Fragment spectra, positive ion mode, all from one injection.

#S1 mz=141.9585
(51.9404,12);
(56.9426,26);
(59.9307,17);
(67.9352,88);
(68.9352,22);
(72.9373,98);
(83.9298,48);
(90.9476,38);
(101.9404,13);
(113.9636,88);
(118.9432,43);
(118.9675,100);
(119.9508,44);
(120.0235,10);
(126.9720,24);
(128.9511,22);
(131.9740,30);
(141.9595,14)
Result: Reads as inorganic or metal-containing ion. Elutes at 3 s.

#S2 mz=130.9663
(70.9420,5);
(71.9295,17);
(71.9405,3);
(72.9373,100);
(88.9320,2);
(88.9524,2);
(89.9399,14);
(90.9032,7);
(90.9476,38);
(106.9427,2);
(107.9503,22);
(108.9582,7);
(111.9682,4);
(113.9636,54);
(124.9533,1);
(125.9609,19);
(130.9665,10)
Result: Reads as inorganic or metal-containing ion. Elutes at 3 s.

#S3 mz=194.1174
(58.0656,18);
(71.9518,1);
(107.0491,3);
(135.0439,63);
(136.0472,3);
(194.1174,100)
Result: Tentatively (4-carboxyphenyl)methyl-trimethylazanium, C[N+](C)(C)Cc1ccc(C(=O)O)cc1 (C11H16NO2, [M]+). Elutes at 4 s.
Peak formulas, by exact mass: m/z 58.0656 C3H8N+; m/z 107.0491 C7H7O+ (loss of C4H9NO); m/z 135.0439 C8H7O2+ (loss of C3H9N); m/z 194.1174 C11H16NO2+ (precursor)
Ranked candidates for C11H16NO2 [M]+: (4-carboxyphenyl)methyl-trimethylazanium, C[N+](C)(C)Cc1ccc(C(=O)O)cc1, p=0.58; (3-carboxyphenyl)methyl-trimethylazanium, C[N+](C)(C)Cc1cccc(C(=O)O)c1, p=0.06; something else, p=0.36

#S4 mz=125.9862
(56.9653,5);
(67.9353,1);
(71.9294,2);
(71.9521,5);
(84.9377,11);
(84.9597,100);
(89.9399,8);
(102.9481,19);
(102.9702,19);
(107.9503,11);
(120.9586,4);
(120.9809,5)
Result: Reads as inorganic or metal-containing ion. Elutes at 4 s.

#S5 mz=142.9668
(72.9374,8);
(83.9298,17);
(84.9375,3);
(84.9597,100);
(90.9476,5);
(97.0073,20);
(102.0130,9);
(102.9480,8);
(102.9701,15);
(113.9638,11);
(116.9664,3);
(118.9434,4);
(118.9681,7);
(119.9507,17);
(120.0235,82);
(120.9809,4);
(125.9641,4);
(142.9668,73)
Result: Reads as inorganic or metal-containing ion. Elutes at 5 s.

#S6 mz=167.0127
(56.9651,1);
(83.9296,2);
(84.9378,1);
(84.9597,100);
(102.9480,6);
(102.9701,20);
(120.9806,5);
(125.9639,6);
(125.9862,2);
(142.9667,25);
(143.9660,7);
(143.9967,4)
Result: Reads as inorganic or metal-containing ion. Elutes at 11 s.

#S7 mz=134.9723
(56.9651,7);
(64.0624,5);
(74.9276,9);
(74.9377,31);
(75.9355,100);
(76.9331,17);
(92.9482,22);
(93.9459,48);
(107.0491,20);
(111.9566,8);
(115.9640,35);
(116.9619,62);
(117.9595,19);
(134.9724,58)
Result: Reads as inorganic or metal-containing ion. Elutes at 15 s.

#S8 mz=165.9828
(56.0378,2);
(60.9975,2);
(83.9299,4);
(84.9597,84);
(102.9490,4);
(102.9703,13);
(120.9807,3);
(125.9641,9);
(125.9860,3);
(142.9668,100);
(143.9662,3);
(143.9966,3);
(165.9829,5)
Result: Reads as inorganic or metal-containing ion. Elutes at 15 s.

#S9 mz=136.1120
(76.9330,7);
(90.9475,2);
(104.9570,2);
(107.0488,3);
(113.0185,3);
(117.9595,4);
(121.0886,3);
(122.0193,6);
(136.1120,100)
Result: Composition C9H14N+; not identified further. Elutes at 16 s.

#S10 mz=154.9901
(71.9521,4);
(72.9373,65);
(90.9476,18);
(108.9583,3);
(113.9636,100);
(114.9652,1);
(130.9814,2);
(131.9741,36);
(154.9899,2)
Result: Reads as inorganic or metal-containing ion. Elutes at 16 s.

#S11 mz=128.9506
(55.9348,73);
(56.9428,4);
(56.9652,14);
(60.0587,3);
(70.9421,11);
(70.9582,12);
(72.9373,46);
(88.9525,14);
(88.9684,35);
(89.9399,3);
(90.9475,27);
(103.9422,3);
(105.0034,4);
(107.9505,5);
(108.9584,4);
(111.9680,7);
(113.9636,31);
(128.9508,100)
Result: Reads as inorganic or metal-containing ion. Elutes at 16 s.

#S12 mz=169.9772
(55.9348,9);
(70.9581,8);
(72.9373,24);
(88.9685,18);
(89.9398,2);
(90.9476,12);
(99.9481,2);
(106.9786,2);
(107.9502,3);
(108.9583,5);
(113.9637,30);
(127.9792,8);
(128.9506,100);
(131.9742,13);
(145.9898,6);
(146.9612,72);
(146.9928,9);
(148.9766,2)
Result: Reads as inorganic or metal-containing ion. Elutes at 17 s.

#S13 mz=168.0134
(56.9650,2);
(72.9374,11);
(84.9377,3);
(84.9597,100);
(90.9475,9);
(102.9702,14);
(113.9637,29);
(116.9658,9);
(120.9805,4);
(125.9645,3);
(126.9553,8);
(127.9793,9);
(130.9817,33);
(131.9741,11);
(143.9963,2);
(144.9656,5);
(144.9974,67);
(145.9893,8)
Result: Reads as inorganic or metal-containing ion. Elutes at 19 s.

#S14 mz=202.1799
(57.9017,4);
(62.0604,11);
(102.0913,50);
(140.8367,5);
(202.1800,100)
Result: Tentatively 4-Hydroxy-1-(2-hydroxyethyl)-2,2,6,6-tetramethylpiperidine, CC1(C)CC(O)CC(C)(C)N1CCO (C11H23NO2, [M+H]+). Elutes at 20 s.
Peak formulas, by exact mass: m/z 62.0604 C2H8NO+; m/z 102.0913 C5H12NO+; m/z 202.1800 C11H24NO2+ (precursor)
Ranked candidates for C11H23NO2 [M+H]+: 4-Hydroxy-1-(2-hydroxyethyl)-2,2,6,6-tetramethylpiperidine, CC1(C)CC(O)CC(C)(C)N1CCO, p=0.65; something else, p=0.35

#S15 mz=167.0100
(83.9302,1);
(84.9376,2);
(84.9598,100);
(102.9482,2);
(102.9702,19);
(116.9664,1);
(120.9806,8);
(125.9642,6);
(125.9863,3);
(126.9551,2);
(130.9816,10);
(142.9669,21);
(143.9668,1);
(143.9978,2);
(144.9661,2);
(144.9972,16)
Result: Reads as inorganic or metal-containing ion. Elutes at 23 s.

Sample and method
Instrument: Q Exactive
Study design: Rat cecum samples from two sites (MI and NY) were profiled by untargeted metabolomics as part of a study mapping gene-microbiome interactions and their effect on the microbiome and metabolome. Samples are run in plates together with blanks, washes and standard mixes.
Run type: blank
Method: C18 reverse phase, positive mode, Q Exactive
Title: CMI - SEED - Cecum Metabolomics
